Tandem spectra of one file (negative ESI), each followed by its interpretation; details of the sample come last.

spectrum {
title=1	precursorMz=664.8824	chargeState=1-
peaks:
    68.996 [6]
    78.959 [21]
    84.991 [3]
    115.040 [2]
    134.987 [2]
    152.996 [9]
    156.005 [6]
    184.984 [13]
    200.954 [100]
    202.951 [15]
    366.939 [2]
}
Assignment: Likely inorganic or metal-containing ion. (p = 0.80). tR 12.6 min. Collision energy 40.

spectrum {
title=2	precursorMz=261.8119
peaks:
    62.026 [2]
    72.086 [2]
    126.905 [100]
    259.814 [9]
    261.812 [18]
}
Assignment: Likely inorganic or metal-containing ion. (p = 0.65). tR 12.6 min. Collision energy 40.

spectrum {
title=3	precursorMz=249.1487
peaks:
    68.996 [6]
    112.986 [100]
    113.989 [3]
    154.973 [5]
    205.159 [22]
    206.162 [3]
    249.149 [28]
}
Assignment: C15H21O3-; most likely C15H22O3 as [M-H]-. No structure assigned. The spectrum may be mixed. tR 12.7 min. Collision energy 40.

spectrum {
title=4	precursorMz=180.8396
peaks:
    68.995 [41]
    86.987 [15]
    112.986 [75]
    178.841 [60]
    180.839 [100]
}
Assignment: Likely inorganic or metal-containing ion. (p = 0.80) The spectrum may be mixed. tR 12.7 min. Collision energy 40.

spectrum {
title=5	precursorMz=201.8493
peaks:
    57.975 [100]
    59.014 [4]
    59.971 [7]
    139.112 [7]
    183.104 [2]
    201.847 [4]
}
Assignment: Likely inorganic or metal-containing ion. (p = 0.80) The spectrum may be mixed. tR 12.7 min. Collision energy 40.

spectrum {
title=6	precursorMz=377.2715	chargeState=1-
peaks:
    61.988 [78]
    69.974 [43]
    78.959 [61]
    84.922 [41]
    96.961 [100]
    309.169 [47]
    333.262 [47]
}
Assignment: Tentative composition C20H41O4S-. Much of the strong signal is not assigned to this ion. tR 12.7 min. Collision energy 40.

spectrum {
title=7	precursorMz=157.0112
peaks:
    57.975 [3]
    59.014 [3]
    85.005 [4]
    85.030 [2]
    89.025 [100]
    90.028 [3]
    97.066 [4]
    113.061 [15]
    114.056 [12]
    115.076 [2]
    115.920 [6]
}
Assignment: No formula scored well. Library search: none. tR 12.8 min. Collision energy 40.

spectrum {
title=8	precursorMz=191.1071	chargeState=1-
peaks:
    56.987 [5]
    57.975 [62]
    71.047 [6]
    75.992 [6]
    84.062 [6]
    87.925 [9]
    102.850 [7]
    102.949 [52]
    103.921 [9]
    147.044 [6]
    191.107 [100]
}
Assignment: Tentative composition C12H15O2-. Much of the strong signal is not assigned to this ion. The spectrum may be mixed. tR 12.8 min. Collision energy 40.

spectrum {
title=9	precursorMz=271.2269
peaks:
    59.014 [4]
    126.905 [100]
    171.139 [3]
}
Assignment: Tentative composition C16H31O3-. Much of the strong signal is not assigned to this ion. The spectrum may be mixed. tR 12.8 min. Collision energy 40.

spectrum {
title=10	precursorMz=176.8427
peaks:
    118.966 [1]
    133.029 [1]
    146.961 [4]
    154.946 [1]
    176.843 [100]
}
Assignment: Likely inorganic or metal-containing ion. (p = 0.80). tR 12.8 min. Collision energy 40.

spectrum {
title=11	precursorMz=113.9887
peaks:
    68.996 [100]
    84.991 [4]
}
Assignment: Likely Trifluoroacetic acid, O=C(O)C(F)(F)F (C2HF3O2, [M-H]-). What was isolated is the M+1 isotope of that ion. (p = 0.76). tR 12.8 min. Collision energy 40.

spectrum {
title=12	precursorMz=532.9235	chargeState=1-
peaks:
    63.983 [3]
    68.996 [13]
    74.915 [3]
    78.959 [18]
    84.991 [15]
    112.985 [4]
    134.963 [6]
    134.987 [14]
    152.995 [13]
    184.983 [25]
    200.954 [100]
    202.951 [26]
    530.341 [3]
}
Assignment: Likely inorganic or metal-containing ion. (p = 0.80). tR 12.8 min. Collision energy 40.

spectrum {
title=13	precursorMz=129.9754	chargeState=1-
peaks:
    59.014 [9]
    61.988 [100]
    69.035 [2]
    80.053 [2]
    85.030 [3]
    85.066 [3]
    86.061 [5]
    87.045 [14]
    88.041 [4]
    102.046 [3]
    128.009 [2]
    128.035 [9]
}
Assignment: No formula scored well. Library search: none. tR 12.9 min. Collision energy 40.

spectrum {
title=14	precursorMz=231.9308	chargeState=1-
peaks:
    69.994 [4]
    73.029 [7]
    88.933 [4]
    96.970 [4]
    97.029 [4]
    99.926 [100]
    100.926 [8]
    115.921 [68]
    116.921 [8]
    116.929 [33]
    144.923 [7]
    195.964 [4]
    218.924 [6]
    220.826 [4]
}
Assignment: Likely inorganic or metal-containing ion. (p = 0.80). tR 12.9 min. Collision energy 40.

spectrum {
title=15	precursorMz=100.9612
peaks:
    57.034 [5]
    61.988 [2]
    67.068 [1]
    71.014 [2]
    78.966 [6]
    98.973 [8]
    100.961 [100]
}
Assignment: Likely inorganic or metal-containing ion. This scan alone may not settle the call. (p = 0.78). tR 12.9 min. Collision energy 40.

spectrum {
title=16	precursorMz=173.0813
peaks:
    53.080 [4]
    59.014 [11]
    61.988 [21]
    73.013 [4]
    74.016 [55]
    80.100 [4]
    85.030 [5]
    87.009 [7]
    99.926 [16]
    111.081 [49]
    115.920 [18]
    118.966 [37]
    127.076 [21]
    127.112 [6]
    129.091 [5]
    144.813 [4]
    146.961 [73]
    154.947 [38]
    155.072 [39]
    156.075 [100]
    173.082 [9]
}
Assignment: Losses from the precursor: H2O to 155.072. No formula scored well. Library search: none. The spectrum may be mixed. tR 12.9 min. Collision energy 40.

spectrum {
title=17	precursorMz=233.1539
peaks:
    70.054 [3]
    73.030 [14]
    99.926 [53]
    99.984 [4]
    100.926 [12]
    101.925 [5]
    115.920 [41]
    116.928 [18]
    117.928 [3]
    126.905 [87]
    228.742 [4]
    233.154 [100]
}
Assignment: Tentative composition C15H21O2-. Much of the strong signal is not assigned to this ion. tR 12.9 min. Collision energy 40.

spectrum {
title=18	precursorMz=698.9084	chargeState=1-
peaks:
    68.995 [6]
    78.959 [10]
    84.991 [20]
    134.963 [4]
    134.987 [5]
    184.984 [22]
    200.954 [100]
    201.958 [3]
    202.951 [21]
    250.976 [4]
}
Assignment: Likely inorganic or metal-containing ion. (p = 0.80). tR 12.9 min. Collision energy 40.

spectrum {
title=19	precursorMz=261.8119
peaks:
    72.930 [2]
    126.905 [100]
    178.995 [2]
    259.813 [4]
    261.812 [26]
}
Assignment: Likely inorganic or metal-containing ion. (p = 0.65). tR 13.0 min. Collision energy 40.

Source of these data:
Organism: Caenorhabditis elegans
Preparation in this study: Pooled samples resuspended in 120 uL water; HSS T3 UPLC, water/acetonitrile with 0.1% formic acid gradient; Q Exactive Orbitrap, positive and negative, 70-1000 m/z, data-dependent MS/MS.
Run details: method: negative mode; treatment: heat shock; fraction: 4-4.5 min; fractionation: fraction 4-4.5 min
Title: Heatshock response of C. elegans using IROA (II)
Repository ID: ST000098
